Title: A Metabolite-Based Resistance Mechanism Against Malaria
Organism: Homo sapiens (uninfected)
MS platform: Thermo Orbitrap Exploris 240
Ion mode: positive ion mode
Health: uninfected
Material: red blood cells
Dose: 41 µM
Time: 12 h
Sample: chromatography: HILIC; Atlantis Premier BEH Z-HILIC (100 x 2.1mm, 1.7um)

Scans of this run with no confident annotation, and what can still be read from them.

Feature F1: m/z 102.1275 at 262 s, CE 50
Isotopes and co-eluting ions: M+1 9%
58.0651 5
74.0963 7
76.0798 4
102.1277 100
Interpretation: Likely formula C6H15N ([M+H]+, ion C6H16N+). Likely class: Organonitrogen compounds. (p = 0.83).
Chance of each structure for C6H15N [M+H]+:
  41% Triethylamine, CCN(CC)CC
  16% hexylamine, CCCCCCN
  43% none of these
Peak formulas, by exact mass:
  102.1277 C6H16N+ (precursor)
  74.0963 C4H12N+ loss of C2H4
  58.0651 C3H8N+ loss of C3H8

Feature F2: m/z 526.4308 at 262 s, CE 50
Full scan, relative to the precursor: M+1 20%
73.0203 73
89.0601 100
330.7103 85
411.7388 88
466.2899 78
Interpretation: Tentative composition C27H60NO8+. A better scan would help confirm this. Much of the strong signal is not assigned to this ion.

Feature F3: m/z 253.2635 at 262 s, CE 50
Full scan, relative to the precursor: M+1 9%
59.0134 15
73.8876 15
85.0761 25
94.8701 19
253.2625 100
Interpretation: Ion formula C16H33N2+; adduct and structure open. A better scan would help confirm this.

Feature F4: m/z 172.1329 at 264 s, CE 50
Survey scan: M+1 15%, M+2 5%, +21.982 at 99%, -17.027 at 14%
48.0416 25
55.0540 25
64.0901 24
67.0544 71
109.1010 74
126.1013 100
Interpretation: Ion formula C9H18NO2+; adduct and structure open. (p = 1.00).
Peak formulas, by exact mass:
  109.1010 C8H13+ loss of CH5NO2
  67.0544 C5H7+
  55.0540 C4H7+

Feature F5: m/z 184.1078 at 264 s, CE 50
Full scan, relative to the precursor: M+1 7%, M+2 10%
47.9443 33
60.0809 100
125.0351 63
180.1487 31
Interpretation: Likely formula C8H13N3O2 ([M+H]+, ion C8H14N3O2+). (p = 0.80).
Peak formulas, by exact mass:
  125.0351 C5H5N2O2+ loss of C3H9N
  60.0809 C3H10N+

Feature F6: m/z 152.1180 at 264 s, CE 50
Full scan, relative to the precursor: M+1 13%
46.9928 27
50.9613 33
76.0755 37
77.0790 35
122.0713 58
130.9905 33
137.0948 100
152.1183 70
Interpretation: Likely formula C8H13N3 ([M+H]+, ion C8H14N3+).

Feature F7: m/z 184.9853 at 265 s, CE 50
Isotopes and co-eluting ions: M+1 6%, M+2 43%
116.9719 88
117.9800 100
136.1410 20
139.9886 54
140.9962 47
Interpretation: Likely inorganic or metal-containing ion. A better scan would help confirm this. (p = 0.78)

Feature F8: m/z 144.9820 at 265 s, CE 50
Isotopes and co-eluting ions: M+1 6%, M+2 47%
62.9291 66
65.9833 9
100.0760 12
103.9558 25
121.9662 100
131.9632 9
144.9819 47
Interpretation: Likely inorganic or metal-containing ion. A better scan would help confirm this. (p = 0.78)

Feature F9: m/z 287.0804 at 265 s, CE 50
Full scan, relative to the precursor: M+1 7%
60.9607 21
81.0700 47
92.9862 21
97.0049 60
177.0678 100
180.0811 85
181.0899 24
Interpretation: Tentative composition C9H21O6P2+. (p = 0.70).
Chance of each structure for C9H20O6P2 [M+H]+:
  37% CCC1(COP(C)(=O)OC)COP(C)(=O)OC1
  63% none of these
Peak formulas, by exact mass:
  177.0678 C7H14O3P+
  97.0049 CH6O3P+
  81.0700 C6H9+

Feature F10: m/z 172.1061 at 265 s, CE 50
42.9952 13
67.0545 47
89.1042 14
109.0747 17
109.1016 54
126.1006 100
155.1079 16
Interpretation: Neutral losses: CH2O2 to 126.1006. No confident formula. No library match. The spectrum may be mixed.

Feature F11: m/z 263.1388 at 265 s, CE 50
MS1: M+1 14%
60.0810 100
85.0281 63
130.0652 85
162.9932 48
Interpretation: Tentative composition C14H19N2O3+. A better scan would help confirm this. (p = 0.70).
Peak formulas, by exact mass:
  130.0652 C9H8N+
  85.0281 C4H5O2+
  60.0810 C3H10N+

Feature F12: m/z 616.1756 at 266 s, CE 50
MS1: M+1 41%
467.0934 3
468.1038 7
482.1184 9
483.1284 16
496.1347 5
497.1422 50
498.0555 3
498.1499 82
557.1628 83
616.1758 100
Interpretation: Formula candidates: C24H36NNaO14P+, score 0.10. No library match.

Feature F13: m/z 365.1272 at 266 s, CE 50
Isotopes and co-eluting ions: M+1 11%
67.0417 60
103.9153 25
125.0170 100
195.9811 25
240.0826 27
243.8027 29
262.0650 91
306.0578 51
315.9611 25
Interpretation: Likely formula C16H20N4O4S ([M+H]+, ion C16H21N4O4S+). (p = 0.85).
Chance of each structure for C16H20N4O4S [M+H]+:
  27% Hydroxytorasemide, CC(C)NC(=O)NS(=O)(=O)c1cnccc1Nc1cccc(CO)c1
  18% 4'-hydroxy torasemide, Cc1cc(Nc2ccncc2S(=O)(=O)NC(=O)NC(C)C)ccc1O
  55% none of these
Peak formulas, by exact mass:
  262.0650 C12H12N3O2S+
  125.0170 C5H5N2S+

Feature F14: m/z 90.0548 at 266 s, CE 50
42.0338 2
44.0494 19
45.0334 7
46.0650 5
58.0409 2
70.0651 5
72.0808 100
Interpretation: Likely formula C3H7NO2 ([M+H]+, ion C3H8NO2+). The spectrum may be mixed.

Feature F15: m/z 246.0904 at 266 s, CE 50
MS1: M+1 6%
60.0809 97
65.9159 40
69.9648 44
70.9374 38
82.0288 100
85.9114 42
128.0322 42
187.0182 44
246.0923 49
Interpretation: Ion formula C9H16N3O3S+; adduct and structure open. A better scan would help confirm this.

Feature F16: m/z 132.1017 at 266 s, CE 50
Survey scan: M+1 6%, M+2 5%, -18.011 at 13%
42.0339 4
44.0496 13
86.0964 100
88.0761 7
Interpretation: Likely formula C6H13NO2 ([M+H]+, ion C6H14NO2+). (p = 0.87).
Chance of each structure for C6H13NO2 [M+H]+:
  34% Leucine, CC(C)CC(N)C(=O)O
  66% none of these
Peak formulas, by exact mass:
  88.0761 C4H10NO+ loss of C2H4O
  86.0964 C5H12N+ loss of CH2O2
  44.0496 C2H6N+ loss of C4H8O2
  42.0339 C2H4N+ loss of C4H10O2

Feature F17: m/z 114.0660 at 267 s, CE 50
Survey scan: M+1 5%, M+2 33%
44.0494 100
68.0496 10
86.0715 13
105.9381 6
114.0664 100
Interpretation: Likely Creatinine, CN1CC(=O)NC1=N (C4H7N3O, [M+H]+). (p = 0.85).
Chance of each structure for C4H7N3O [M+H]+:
  85% Creatinine, CN1CC(=O)NC1=N
  15% none of these
Peak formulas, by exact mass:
  114.0664 C4H8N3O+ (precursor)
  86.0715 C3H8N3+ loss of CO
  44.0494 C2H6N+ loss of C2H2N2O

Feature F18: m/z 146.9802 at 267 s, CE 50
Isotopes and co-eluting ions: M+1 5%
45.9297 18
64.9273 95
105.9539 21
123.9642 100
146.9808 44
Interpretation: Likely inorganic or metal-containing ion. (p = 0.80)

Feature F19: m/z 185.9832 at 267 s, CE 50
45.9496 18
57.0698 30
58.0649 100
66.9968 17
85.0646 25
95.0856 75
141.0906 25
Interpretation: Likely inorganic or metal-containing ion. A better scan would help confirm this. (p = 0.78) The spectrum may be mixed.

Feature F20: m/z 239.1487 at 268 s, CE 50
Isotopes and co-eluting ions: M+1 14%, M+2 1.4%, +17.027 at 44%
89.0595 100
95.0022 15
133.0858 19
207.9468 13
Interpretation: Tentatively pentaethylene glycol, OCCOCCOCCOCCOCCO (C10H22O6, [M+H]+). (p = 0.52).
Chance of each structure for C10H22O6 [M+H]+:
  52% pentaethylene glycol, OCCOCCOCCOCCOCCO
  48% none of these
Peak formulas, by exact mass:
  133.0858 C6H13O3+
  89.0595 C4H9O2+

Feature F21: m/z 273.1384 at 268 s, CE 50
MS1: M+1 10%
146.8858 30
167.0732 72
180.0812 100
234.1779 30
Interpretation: Ion formula C19H17N2+; adduct and structure open. A better scan would help confirm this. (p = 0.97).
Chance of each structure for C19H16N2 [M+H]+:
  7% 9-(2-pyridin-2-ylethyl)carbazole, c1ccc(CCn2c3ccccc3c3ccccc32)nc1
  5% 9-(2-pyridin-4-ylethyl)carbazole, c1ccc2c(c1)c1ccccc1n2CCc1ccncc1
  88% none of these
Peak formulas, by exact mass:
  180.0812 C13H10N+ loss of C6H7N
  167.0732 C12H9N+•

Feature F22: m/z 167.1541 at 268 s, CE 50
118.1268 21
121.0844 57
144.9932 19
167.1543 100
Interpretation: Tentative composition C10H19N2+.

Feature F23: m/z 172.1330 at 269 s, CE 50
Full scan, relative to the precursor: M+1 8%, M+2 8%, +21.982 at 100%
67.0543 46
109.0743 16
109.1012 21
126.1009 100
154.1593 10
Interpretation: Ion formula C9H18NO2+; adduct and structure open. Much of the strong signal is not assigned to this ion.

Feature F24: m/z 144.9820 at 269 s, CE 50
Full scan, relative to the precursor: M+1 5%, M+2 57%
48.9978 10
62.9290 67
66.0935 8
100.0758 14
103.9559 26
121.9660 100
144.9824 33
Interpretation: Likely inorganic or metal-containing ion. A better scan would help confirm this. (p = 0.78)

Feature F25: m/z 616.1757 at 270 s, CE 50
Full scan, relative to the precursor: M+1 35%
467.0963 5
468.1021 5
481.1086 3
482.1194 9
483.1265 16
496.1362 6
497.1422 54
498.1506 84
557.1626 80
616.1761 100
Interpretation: Formula candidates: C24H36NNaO14P+, score 0.36. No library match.

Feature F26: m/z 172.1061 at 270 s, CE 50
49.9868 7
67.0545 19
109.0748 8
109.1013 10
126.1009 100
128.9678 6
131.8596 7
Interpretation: Neutral losses: CH2O2 to 126.1009. No confident formula. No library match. The spectrum may be mixed.

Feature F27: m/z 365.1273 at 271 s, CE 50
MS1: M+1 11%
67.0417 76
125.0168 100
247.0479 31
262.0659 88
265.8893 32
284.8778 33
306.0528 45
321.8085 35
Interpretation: Likely formula C16H20N4O4S ([M+H]+, ion C16H21N4O4S+). (p = 0.85).
Chance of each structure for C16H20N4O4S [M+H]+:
  27% Hydroxytorasemide, CC(C)NC(=O)NS(=O)(=O)c1cnccc1Nc1cccc(CO)c1
  18% 4'-hydroxy torasemide, Cc1cc(Nc2ccncc2S(=O)(=O)NC(=O)NC(C)C)ccc1O
  55% none of these
Peak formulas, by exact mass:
  262.0659 C14H14O3S+•
  125.0168 C5H5N2S+

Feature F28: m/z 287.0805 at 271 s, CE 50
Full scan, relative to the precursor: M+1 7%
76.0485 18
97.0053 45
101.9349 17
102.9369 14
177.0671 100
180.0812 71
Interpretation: Tentatively CCC1(COP(C)(=O)OC)COP(C)(=O)OC1 (C9H20O6P2, [M+H]+). A better scan would help confirm this. (p = 0.56).
Chance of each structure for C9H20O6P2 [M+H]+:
  56% CCC1(COP(C)(=O)OC)COP(C)(=O)OC1
  44% none of these
Peak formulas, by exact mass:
  177.0671 C7H14O3P+
  97.0053 CH6O3P+

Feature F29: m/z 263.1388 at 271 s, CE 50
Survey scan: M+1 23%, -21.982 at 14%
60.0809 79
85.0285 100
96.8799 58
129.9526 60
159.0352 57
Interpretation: Tentative composition C14H19N2O3+. (p = 0.60).
Peak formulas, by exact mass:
  85.0285 C4H5O2+
  60.0809 C3H10N+

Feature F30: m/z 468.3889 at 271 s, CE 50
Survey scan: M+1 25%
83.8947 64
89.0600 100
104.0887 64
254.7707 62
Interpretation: Tentative composition C24H54NO7+. Much of the strong signal is not assigned to this ion.
